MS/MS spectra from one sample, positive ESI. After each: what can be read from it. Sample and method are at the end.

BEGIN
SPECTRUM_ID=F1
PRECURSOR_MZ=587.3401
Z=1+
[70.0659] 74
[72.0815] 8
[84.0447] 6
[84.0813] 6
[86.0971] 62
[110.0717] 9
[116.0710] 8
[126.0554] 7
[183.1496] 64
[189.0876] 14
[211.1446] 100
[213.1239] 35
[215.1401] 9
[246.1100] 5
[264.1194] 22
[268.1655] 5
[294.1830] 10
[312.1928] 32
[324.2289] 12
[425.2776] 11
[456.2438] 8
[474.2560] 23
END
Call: Ion formula probably C26H47N6O9+. The call may need more than this one scan. Estimated probability 0.59. RT 409 s.
Peak formulas, by exact mass: 70.0659 C4H8N+ | 72.0815 C4H10N+ | 84.0447 C4H6NO+ | 84.0813 C5H10N+ | 86.0971 C5H12N+ | 110.0717 C5H8N3+ | 116.0710 C5H10NO2+ | 126.0554 C6H8NO2+ | 183.1496 C10H19N2O+ | 189.0876 C7H13N2O4+ | 211.1446 C11H19N2O2+ | 213.1239 C10H17N2O3+ | 215.1401 C10H19N2O3+ | 246.1100 C9H16N3O5+ | 264.1194 C9H18N3O6+ | 294.1830 C15H24N3O3+ | 312.1928 C15H26N3O4+ | 324.2289 C17H30N3O3+

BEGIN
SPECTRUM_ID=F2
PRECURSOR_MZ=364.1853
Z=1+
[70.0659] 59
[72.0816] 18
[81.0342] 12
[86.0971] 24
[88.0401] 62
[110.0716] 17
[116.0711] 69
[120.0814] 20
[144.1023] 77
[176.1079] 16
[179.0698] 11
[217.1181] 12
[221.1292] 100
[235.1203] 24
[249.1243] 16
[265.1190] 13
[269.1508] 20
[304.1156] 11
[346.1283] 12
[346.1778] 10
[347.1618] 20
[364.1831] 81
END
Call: Tentative formulas, best first: C18H26N3O5+, score 0.74. The first would be C18H25N3O5 as [M+H]+. If C18H26N3O5+: fragment formulas: 347.1618 C18H23N2O5+, 346.1778 C18H24N3O4+, 269.1508 C13H21N2O4+, 265.1190 C13H17N2O4+, 249.1243 C13H17N2O3+, 221.1292 C12H17N2O2+, 176.1079 C11H14NO+, 144.1023 C7H14NO2+, 120.0814 C8H10N+, 116.0711 C5H10NO2+, 110.0716 C5H8N3+, 88.0401 C3H6NO2+, 86.0971 C5H12N+, 81.0342 C5H5O+, 72.0816 C4H10N+, 70.0659 C4H8N+. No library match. RT 409 s.

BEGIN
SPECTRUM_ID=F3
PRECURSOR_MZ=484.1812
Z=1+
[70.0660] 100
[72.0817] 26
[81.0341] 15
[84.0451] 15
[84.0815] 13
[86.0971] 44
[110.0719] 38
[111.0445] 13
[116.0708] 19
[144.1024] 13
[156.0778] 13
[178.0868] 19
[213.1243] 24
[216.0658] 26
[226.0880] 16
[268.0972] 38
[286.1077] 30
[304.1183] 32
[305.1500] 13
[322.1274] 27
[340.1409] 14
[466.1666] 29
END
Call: Precursor loses C6H12O6 to 304.1183. By mass alone: 156.0778 C6H10N3O2+, 144.1024 C7H14NO2+, 116.0708 C5H10NO2+, 111.0445 C6H7O2+, 110.0719 C5H8N3+, 86.0971 C5H12N+, 84.0815 C5H10N+, 84.0451 C4H6NO+, 81.0341 C5H5O+, 70.0660 C4H8N+. Commonly read as 110.0719 (histidine immonium), 86.0971 (leucine or isoleucine immonium), 84.0451 (glutamate or glutamine fragment), though other structures fit. No formula scored well. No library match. RT 409 s.

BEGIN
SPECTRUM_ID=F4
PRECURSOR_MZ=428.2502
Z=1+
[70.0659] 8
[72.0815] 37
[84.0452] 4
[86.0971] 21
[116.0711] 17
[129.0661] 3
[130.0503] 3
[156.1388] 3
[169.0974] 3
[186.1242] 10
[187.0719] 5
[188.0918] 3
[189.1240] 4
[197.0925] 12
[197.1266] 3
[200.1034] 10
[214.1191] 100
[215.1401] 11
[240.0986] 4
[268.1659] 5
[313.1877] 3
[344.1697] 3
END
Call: Ion C19H34N5O6+, likely [M+H]+ of C19H33N5O6; structure open. Class: Carboxylic acids and derivatives. Estimated probability 0.84. RT 409 s.
Peak formulas, by exact mass: 70.0659 C4H8N+ | 72.0815 C4H10N+ | 86.0971 C5H12N+ | 116.0711 C5H10NO2+ | 186.1242 C8H16N3O2+ | 187.0719 C7H11N2O4+ | 189.1240 C8H17N2O3+ | 197.0925 C9H13N2O3+ | 200.1034 C8H14N3O3+ | 214.1191 C9H16N3O3+ | 215.1401 C10H19N2O3+ | 240.0986 C10H14N3O4+ | 268.1659 C13H22N3O3+

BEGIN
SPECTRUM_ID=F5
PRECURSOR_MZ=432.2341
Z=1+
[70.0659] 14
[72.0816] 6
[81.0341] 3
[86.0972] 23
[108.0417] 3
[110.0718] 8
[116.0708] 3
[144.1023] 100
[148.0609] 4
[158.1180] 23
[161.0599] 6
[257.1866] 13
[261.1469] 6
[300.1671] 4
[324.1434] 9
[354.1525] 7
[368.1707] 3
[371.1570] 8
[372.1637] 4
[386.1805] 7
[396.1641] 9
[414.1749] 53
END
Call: Ion C19H34N3O8+, likely [M+H]+ of C19H33N3O8; structure open. Estimated probability 0.83. RT 409 s.
Peak formulas, by exact mass: 70.0659 C4H8N+ | 72.0816 C4H10N+ | 86.0972 C5H12N+ | 110.0718 C5H8N3+ | 144.1023 C7H14NO2+ | 148.0609 C5H10NO4+ | 158.1180 C8H16NO2+ | 161.0599 C10H9O2+ | 257.1866 C13H25N2O3+

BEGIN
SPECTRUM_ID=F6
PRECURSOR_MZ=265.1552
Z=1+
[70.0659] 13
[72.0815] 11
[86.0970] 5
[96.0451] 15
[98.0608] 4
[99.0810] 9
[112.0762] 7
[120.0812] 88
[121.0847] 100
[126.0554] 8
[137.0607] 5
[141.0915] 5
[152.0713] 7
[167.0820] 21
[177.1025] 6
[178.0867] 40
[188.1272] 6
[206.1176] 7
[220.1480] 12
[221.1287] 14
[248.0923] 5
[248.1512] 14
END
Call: Ion C14H21N2O3+, likely [M+H]+ of C14H20N2O3; structure open. Estimated probability 0.72. RT 409 s.
Peak formulas, by exact mass: 70.0659 C4H8N+ | 72.0815 C4H10N+ | 86.0970 C5H12N+ | 96.0451 C5H6NO+ | 98.0608 C5H8NO+ | 99.0810 C6H11O+ | 112.0762 C6H10NO+ | 120.0812 C8H10N+ | 126.0554 C6H8NO2+ | 137.0607 C8H9O2+ | 141.0915 C8H13O2+ | 152.0713 C8H10NO2+ | 167.0820 C8H11N2O2+ (loss of C6H10O) | 177.1025 C10H13N2O+ (loss of C4H8O2) | 178.0867 C10H12NO2+ (loss of C4H9NO) | 206.1176 C12H16NO2+ (loss of C2H5NO) | 221.1287 C12H17N2O2+ (loss of C2H4O)

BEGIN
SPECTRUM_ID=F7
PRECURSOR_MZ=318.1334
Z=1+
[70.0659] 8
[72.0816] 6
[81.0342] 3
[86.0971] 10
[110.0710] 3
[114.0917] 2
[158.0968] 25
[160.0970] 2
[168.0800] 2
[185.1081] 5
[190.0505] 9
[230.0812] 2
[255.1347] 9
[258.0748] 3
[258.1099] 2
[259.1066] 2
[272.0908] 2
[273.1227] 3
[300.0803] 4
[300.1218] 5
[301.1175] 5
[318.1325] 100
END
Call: By mass alone: 158.0968 C11H12N+, 114.0917 C6H12NO+, 86.0971 C5H12N+, 81.0342 C5H5O+, 72.0816 C4H10N+, 70.0659 C4H8N+. Commonly read as 70.0659 (proline immonium), though other structures fit. No formula scored well. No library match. RT 409 s.

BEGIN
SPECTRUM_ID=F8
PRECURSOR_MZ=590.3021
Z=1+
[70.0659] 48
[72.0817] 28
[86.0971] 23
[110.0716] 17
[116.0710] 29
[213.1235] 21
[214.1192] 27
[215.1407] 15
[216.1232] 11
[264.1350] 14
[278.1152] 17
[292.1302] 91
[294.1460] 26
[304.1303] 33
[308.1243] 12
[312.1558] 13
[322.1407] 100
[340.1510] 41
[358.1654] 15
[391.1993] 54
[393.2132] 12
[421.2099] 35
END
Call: By mass alone: 116.0710 C5H10NO2+, 110.0716 C5H8N3+, 86.0971 C5H12N+, 70.0659 C4H8N+. Commonly read as 110.0716 (histidine immonium), 86.0971 (leucine or isoleucine immonium), 70.0659 (proline immonium), though other structures fit. No formula scored well. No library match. RT 409 s.

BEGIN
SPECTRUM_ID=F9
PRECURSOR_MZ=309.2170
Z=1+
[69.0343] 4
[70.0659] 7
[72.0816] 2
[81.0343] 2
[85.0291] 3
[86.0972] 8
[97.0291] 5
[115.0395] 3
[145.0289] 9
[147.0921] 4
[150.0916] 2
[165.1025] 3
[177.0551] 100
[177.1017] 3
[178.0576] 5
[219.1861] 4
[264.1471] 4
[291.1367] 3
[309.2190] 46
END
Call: Ion formula probably C17H29N2O3+. Some main peaks are unassigned, so the spectrum may be mixed. RT 409 s.

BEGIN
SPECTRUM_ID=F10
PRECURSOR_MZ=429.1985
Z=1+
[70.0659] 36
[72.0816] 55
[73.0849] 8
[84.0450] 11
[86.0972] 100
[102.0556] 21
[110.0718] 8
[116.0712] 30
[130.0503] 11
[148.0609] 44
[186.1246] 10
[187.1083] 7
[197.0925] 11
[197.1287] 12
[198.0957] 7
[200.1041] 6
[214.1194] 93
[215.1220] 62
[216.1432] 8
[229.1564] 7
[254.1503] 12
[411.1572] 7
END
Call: By mass alone: 148.0609 C5H10NO4+, 130.0503 C5H8NO3+, 116.0712 C5H10NO2+, 110.0718 C5H8N3+, 102.0556 C4H8NO2+, 86.0972 C5H12N+, 84.0450 C4H6NO+, 72.0816 C4H10N+, 70.0659 C4H8N+. Commonly read as 86.0972 (leucine or isoleucine immonium), 70.0659 (proline immonium), though other structures fit. No formula scored well. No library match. RT 410 s.

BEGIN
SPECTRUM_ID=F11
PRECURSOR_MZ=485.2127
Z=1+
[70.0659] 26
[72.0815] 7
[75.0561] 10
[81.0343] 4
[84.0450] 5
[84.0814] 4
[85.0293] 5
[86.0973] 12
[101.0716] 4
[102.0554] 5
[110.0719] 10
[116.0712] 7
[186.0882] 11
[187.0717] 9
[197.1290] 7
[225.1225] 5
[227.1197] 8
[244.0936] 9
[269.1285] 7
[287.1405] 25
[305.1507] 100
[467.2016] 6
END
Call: Ion C22H33N2O10+, likely [M+H]+ of C22H32N2O10; structure open. Estimated probability 0.72. RT 410 s.
Peak formulas, by exact mass: 70.0659 C4H8N+ | 72.0815 C4H10N+ | 75.0561 C2H7N2O+ | 81.0343 C5H5O+ | 84.0450 C4H6NO+ | 84.0814 C5H10N+ | 85.0293 C4H5O2+ | 86.0973 C5H12N+ | 102.0554 C4H8NO2+ | 116.0712 C5H10NO2+ | 187.0717 C7H11N2O4+ | 197.1290 C10H17N2O2+ | 227.1197 C14H15N2O+ | 287.1405 C16H19N2O3+ | 305.1507 C16H21N2O4+

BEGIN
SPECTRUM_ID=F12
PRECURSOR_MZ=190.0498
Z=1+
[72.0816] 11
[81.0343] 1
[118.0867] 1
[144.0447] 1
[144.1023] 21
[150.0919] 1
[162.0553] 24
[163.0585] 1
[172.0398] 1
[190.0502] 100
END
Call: Ion C10H8NO3+, likely [M+H]+ of C10H7NO3; structure open. RT 410 s.

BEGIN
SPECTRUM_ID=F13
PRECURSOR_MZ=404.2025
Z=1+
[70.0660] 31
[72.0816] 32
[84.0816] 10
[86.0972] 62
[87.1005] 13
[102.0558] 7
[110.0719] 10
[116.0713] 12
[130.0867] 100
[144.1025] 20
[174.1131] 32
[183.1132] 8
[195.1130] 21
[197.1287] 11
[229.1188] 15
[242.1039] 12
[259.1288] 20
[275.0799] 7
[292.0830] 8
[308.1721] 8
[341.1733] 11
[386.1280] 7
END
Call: By mass alone: 174.1131 C8H16NO3+, 144.1025 C7H14NO2+, 130.0867 C6H12NO2+, 116.0713 C5H10NO2+, 110.0719 C5H8N3+, 102.0558 C4H8NO2+, 86.0972 C5H12N+, 84.0816 C5H10N+, 72.0816 C4H10N+. Commonly read as 86.0972 (leucine or isoleucine immonium), though other structures fit. Tentative formulas, best first: C17H30N3O8+, score 0.45. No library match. RT 410 s.

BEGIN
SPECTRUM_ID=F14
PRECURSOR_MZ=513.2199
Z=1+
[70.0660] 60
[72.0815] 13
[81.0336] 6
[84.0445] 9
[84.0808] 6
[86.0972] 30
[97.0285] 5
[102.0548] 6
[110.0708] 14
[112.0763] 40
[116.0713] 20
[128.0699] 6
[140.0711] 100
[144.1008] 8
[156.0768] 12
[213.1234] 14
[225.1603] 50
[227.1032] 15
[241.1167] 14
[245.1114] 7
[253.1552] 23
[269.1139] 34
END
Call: By mass alone: 140.0711 C7H10NO2+, 116.0713 C5H10NO2+, 112.0763 C6H10NO+, 97.0285 C5H5O2+, 86.0972 C5H12N+, 84.0808 C5H10N+, 84.0445 C4H6NO+, 81.0336 C5H5O+, 72.0815 C4H10N+, 70.0660 C4H8N+. Commonly read as 86.0972 (leucine or isoleucine immonium), 70.0660 (proline immonium), though other structures fit. Tentative formulas, best first: C25H34N2NaO8+, score 0.17. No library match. RT 410 s.

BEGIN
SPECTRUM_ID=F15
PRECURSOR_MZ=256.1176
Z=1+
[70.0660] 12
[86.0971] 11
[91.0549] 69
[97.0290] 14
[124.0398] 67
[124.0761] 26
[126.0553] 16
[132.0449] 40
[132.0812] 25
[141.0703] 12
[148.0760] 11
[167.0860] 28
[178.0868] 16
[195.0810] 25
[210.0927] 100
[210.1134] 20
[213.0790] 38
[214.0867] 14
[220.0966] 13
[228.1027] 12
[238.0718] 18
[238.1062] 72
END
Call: Ion C12H18NO5+, likely [M+H]+ of C12H17NO5; structure open. RT 410 s.

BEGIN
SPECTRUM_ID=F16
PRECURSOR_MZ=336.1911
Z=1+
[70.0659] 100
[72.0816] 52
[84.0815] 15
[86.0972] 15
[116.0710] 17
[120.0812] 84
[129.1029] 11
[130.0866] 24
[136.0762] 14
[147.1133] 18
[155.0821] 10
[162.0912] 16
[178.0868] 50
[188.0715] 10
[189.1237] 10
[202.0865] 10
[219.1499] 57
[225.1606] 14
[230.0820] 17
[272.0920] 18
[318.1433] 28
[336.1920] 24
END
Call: Ion C17H26N3O4+, likely [M+H]+ of C17H25N3O4; structure open. Estimated probability 0.82. RT 410 s.
Peak formulas, by exact mass: 70.0659 C4H8N+ | 72.0816 C4H10N+ | 84.0815 C5H10N+ | 86.0972 C5H12N+ | 116.0710 C5H10NO2+ | 120.0812 C8H10N+ | 129.1029 C6H13N2O+ | 130.0866 C6H12NO2+ | 136.0762 C8H10NO+ | 147.1133 C6H15N2O2+ | 155.0821 C7H11N2O2+ | 162.0912 C10H12NO+ | 178.0868 C10H12NO2+ | 188.0715 C11H10NO2+ | 189.1237 C8H17N2O3+ | 202.0865 C12H12NO2+ | 219.1499 C13H19N2O+ | 225.1606 C12H21N2O2+ | 336.1920 C17H26N3O4+ (precursor)

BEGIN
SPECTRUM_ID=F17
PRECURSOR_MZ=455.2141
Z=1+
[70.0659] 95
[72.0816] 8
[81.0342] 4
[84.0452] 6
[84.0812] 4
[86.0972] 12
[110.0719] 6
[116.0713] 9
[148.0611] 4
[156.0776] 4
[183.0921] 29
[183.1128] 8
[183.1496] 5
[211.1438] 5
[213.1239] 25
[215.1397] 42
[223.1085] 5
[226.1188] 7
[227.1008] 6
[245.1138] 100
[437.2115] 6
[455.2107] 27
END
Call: By mass alone: 116.0713 C5H10NO2+, 110.0719 C5H8N3+, 86.0972 C5H12N+, 84.0452 C4H6NO+, 72.0816 C4H10N+, 70.0659 C4H8N+. Commonly read as 70.0659 (proline immonium), though other structures fit. No formula scored well. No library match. RT 410 s.

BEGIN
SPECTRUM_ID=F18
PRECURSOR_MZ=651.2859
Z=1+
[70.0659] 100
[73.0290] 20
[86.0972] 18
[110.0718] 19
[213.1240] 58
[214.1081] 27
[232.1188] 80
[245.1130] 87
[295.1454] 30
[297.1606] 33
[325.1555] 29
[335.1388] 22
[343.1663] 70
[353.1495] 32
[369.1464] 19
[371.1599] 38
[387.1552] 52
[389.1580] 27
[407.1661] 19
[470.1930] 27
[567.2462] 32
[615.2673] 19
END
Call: Precursor loses 2 H2O to 615.2673. By mass alone: 110.0718 C5H8N3+, 86.0972 C5H12N+, 73.0290 C3H5O2+, 70.0659 C4H8N+. Commonly read as 110.0718 (histidine immonium), 86.0972 (leucine or isoleucine immonium), 70.0659 (proline immonium), though other structures fit. No formula scored well. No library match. RT 410 s.

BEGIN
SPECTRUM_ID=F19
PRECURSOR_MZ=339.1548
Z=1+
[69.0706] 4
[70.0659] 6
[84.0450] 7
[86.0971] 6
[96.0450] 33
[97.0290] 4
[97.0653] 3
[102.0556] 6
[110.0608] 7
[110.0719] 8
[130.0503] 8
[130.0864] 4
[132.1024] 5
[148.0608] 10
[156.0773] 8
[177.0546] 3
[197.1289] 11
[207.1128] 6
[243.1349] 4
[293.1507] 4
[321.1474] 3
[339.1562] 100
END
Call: Ion C16H23N2O6+, likely [M+H]+ of C16H22N2O6; structure open. Class: Carboxylic acids and derivatives. This scan alone may not settle the call. Estimated probability 0.70. RT 411 s.
Peak formulas, by exact mass: 69.0706 C5H9+ | 70.0659 C4H8N+ | 84.0450 C4H6NO+ | 86.0971 C5H12N+ | 96.0450 C5H6NO+ | 97.0290 C5H5O2+ | 97.0653 C6H9O+ | 102.0556 C4H8NO2+ | 110.0608 C6H8NO+ | 130.0503 C5H8NO3+ | 130.0864 C6H12NO2+ | 132.1024 C6H14NO2+ | 148.0608 C5H10NO4+ | 177.0546 C10H9O3+ | 197.1289 C10H17N2O2+ | 207.1128 C11H15N2O2+ | 243.1349 C11H19N2O4+ (loss of C5H4O2) | 293.1507 C15H21N2O4+ (loss of CH2O2) | 339.1562 C16H23N2O6+ (precursor)

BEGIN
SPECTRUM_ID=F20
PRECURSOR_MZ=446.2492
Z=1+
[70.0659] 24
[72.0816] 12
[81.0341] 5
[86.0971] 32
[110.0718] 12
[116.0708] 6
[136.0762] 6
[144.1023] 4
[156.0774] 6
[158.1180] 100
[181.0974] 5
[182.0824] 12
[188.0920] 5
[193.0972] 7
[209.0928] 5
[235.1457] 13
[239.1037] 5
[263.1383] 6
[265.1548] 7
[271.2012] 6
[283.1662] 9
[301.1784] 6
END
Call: Tentative formulas, best first: C20H36N3O8+, score 0.53. The first would be C20H35N3O8 as [M+H]+. If C20H36N3O8+: assigned ions: 283.1662 C14H23N2O4+, 265.1548 C14H21N2O3+, 239.1037 C11H15N2O4+, 235.1457 C13H19N2O2+, 209.0928 C10H13N2O3+, 193.0972 C10H13N2O2+, 188.0920 C8H14NO4+, 182.0824 C9H12NO3+, 181.0974 C9H13N2O2+, 158.1180 C8H16NO2+, 156.0774 C6H10N3O2+, 144.1023 C7H14NO2+, 136.0762 C8H10NO+, 116.0708 C5H10NO2+, 110.0718 C5H8N3+, 86.0971 C5H12N+, 81.0341 C5H5O+, 72.0816 C4H10N+, 70.0659 C4H8N+. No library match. RT 411 s.

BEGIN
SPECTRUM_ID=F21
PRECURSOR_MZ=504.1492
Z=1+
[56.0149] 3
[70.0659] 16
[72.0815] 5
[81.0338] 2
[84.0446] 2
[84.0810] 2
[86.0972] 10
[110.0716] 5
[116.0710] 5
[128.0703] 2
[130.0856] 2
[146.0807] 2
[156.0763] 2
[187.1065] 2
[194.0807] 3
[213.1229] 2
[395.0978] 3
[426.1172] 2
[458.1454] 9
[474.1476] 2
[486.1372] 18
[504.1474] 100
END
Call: Precursor loses CH2O2 to 458.1454. By mass alone: 116.0710 C5H10NO2+, 110.0716 C5H8N3+, 86.0972 C5H12N+, 84.0810 C5H10N+, 84.0446 C4H6NO+, 81.0338 C5H5O+, 72.0815 C4H10N+, 70.0659 C4H8N+. Commonly read as 110.0716 (histidine immonium), 86.0972 (leucine or isoleucine immonium), 70.0659 (proline immonium), though other structures fit. No formula scored well. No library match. RT 411 s.

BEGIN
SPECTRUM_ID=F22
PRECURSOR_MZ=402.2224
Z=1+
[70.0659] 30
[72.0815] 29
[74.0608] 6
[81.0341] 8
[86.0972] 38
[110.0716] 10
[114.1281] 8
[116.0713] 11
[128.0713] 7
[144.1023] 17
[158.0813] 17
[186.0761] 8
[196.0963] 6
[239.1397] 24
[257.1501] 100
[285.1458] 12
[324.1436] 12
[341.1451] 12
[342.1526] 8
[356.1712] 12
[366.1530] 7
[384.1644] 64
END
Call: By mass alone: 158.0813 C7H12NO3+, 144.1023 C7H14NO2+, 128.0713 C6H10NO2+, 116.0713 C5H10NO2+, 114.1281 C7H16N+, 110.0716 C5H8N3+, 86.0972 C5H12N+, 81.0341 C5H5O+, 74.0608 C3H8NO+, 72.0815 C4H10N+, 70.0659 C4H8N+. Commonly read as 86.0972 (leucine or isoleucine immonium), 70.0659 (proline immonium), though other structures fit. No formula scored well. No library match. RT 411 s.

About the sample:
Source given for the study: cereal vinegar sediment (food)
MS platform: Q Exactive HF-X
Extract: 80% methanol
Material: cereal vinegar sediment
Method: positive mode, HSS T3, Q Exactive HF-X
Data set: LC-MS raw data for cereal vinegar sediments
